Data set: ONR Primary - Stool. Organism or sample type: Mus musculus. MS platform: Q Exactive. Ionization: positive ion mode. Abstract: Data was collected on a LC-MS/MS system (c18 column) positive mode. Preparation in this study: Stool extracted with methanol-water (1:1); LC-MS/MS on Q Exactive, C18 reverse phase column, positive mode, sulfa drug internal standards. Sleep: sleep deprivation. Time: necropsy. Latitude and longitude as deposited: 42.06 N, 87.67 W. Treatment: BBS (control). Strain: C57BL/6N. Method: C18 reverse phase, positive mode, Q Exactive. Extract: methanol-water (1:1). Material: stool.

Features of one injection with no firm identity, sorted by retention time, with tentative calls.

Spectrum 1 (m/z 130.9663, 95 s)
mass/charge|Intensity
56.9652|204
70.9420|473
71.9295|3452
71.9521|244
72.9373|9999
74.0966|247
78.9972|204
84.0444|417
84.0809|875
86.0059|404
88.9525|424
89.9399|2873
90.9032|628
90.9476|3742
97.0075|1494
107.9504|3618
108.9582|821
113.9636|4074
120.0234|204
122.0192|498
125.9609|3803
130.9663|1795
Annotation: Reads as inorganic or metal-containing ion. Estimated probability 0.80.

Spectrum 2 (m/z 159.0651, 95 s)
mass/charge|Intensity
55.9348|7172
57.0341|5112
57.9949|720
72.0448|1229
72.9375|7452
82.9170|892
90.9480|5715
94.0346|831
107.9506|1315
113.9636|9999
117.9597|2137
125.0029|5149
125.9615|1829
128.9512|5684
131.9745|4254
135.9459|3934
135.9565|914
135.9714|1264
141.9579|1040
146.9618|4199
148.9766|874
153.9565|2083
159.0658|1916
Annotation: Tentative composition C7H11O4+. This scan alone may not settle the call. Some main peaks are unassigned, so the spectrum may be mixed.

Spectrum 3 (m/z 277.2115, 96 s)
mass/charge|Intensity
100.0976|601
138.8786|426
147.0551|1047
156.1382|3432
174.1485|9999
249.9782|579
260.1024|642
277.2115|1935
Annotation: Low-mass fragments fit 174.1485 C9H20NO2+, 156.1382 C9H18NO+. Ranked ion formulas (unconfirmed): C13H29N2O4+ (score 0.47, explains 67%).

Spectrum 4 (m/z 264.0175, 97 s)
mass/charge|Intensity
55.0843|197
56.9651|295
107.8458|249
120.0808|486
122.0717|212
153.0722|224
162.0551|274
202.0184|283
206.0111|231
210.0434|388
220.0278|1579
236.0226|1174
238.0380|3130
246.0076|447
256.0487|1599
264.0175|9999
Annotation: Losses from the precursor: H2O to 246.0076, CO to 236.0226, CO2 to 220.0278.

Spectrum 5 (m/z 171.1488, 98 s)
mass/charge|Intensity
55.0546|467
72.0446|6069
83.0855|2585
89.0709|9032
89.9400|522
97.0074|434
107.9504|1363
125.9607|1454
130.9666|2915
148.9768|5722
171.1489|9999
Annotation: [M+H]+ of C9H18N2O; best candidate, uncertain: 3-Cyclohexyl-1,1-dimethylurea, CN(C)C(=O)NC1CCCCC1. Estimated probability 0.60.
Fragment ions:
55.0546: C4H7+
72.0446: C3H6NO+ (C6H13N lost)
83.0855: C6H11+ (C3H8N2O lost)
89.0709: C3H9N2O+ (C6H10 lost)
171.1489: precursor
Candidates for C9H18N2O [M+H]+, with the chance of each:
3-Cyclohexyl-1,1-dimethylurea, CN(C)C(=O)NC1CCCCC1 60%
none of these 40%

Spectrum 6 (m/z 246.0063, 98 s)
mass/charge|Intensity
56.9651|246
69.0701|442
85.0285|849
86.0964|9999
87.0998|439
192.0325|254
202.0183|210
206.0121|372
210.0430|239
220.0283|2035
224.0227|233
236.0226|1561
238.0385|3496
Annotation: Low-mass fragments fit 85.0285 C4H5O2+.

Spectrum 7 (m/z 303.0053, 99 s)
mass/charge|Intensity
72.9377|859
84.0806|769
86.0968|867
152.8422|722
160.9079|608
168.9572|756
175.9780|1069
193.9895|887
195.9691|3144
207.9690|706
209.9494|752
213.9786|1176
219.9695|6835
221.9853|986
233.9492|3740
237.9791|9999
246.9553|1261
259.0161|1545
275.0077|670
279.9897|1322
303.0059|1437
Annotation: Reads as inorganic or metal-containing ion. Estimated probability 0.80.

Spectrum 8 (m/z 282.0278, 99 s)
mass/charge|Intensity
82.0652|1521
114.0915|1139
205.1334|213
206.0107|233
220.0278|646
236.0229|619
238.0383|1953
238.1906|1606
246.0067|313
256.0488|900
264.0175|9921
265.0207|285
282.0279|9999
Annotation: Losses from the precursor: H2O to 264.0175, CO2 to 238.0383. Ranked ion formulas (unconfirmed): C8H12NO8S+ (score 0.79, explains 70%). Top candidate: [M+H]+ of C8H11NO8S. If C8H12NO8S+: assigned ions: 264.0175 C8H10NO7S+, 238.0383 C7H12NO6S+, 236.0229 C7H10NO6S+, 220.0278 C7H10NO5S+, 114.0915 C6H12NO+, 82.0652 C5H8N+.

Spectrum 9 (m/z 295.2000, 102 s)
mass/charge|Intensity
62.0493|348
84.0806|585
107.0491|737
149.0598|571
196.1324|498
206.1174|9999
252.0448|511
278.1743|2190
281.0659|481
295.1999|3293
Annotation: Tentative composition C16H27N2O3+. This scan alone may not settle the call. Estimated probability 0.82.
Fragment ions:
84.0806: C5H10N+
107.0491: C7H7O+
149.0598: C9H9O2+
196.1324: C11H18NO2+ (C5H9NO lost)
206.1174: C12H16NO2+ (C4H11NO lost)
278.1743: C16H24NO3+ (NH3 lost)
295.1999: precursor

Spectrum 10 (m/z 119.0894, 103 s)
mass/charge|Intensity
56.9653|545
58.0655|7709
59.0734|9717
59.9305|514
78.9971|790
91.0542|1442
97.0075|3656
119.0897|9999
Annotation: Not annotated.

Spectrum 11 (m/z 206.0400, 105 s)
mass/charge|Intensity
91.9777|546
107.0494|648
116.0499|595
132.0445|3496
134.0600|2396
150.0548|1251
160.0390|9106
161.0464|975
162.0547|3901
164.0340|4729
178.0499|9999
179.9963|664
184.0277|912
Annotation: Low-mass fragments fit 116.0499 C8H6N+.

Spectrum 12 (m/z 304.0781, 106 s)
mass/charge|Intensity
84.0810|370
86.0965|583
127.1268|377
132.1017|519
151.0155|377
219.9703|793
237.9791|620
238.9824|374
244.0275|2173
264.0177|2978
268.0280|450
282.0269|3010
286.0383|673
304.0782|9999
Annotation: Low-mass fragments fit 132.1017 C6H14NO2+, 86.0965 C5H12N+, 84.0810 C5H10N+.

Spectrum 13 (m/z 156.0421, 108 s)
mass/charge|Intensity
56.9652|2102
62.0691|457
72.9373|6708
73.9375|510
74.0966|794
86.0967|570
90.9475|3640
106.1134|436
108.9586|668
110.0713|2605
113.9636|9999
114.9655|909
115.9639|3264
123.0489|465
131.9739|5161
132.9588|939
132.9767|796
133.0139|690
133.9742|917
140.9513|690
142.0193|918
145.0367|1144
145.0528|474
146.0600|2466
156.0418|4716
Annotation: Unknown.

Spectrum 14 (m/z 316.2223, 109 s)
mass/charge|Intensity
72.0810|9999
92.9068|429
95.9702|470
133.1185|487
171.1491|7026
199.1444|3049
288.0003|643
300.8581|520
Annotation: Likely CC(C)C(N)C(=O)NC(C(=O)NC(C(=O)O)C(C)C)C(C)C or a close isomer (C15H29N3O4, [M+H]+). Estimated probability 0.74.
Fragment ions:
72.0810: C4H10N+
171.1491: C9H19N2O+
199.1444: C10H19N2O2+
Candidates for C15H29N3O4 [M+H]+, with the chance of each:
CC(C)C(N)C(=O)NC(C(=O)NC(C(=O)O)C(C)C)C(C)C 74%
none of these 26%

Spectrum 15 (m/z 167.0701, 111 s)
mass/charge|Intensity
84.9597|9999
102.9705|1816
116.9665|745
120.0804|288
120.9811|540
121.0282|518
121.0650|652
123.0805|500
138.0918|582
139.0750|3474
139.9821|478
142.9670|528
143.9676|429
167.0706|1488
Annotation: Tentative composition C9H11O3+. Some main peaks are unassigned, so the spectrum may be mixed.

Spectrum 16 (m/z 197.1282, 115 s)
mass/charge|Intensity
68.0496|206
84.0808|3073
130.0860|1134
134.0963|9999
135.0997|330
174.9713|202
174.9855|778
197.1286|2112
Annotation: [M+H]+ of C10H16N2O2, probably alpha-Amino-1H-pyrrole-1-hexanoic acid, NC(CCCCn1cccc1)C(=O)O. Class: Carboxylic acids and derivatives. Estimated probability 0.72.
Fragment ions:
84.0808: C5H10N+
130.0860: C6H12NO2+ from *CCCCC(N)C(=O)O
134.0963: C9H12N+ (CH5NO2 lost)
197.1286: precursor
Candidates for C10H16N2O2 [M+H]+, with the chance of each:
alpha-Amino-1H-pyrrole-1-hexanoic acid, NC(CCCCn1cccc1)C(=O)O 72%
none of these 28%

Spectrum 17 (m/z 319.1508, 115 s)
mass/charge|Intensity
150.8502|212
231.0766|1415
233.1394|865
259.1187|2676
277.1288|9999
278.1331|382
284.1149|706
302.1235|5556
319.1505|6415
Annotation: Tentative composition C14H19N6O3+. Estimated probability 0.77.
Fragment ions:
231.0766: C12H11N2O3+ (C2H8N4 lost)
233.1394: C12H17N4O+ (C2H2N2O2 lost)
259.1187: C13H15N4O2+ (CH4N2O lost)
277.1288: C13H17N4O3+ (CH2N2 lost)
284.1149: C14H14N5O2+ (H2O + NH3 lost)
302.1235: C14H16N5O3+ (NH3 lost)
319.1505: precursor

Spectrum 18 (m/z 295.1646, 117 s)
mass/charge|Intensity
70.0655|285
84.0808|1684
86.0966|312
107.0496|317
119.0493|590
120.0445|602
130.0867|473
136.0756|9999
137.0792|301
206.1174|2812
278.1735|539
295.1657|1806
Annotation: Likely H-Tyr-Ile-OH, CCC(C)C(NC(=O)C(N)Cc1ccc(O)cc1)C(=O)O or a close isomer (C15H22N2O4, [M+H]+). Class: Carboxylic acids and derivatives. Estimated probability 0.90.
Fragment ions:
84.0808: C5H10N+
119.0493: C8H7O+
120.0445: C7H6NO+
130.0867: C6H12NO2+
136.0756: C8H10NO+
206.1174: C12H16NO2+ (C3H7NO2 lost)
295.1657: precursor
Candidates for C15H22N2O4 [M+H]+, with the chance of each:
H-Tyr-Ile-OH, CCC(C)C(NC(=O)C(N)Cc1ccc(O)cc1)C(=O)O 10%
H-Tyr-Leu-OH, CC(C)CC(NC(=O)C(N)Cc1ccc(O)cc1)C(=O)O 9%
none of these 81%

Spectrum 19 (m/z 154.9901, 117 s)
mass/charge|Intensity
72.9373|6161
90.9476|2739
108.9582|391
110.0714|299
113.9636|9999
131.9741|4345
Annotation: Reads as inorganic or metal-containing ion. Estimated probability 0.80.
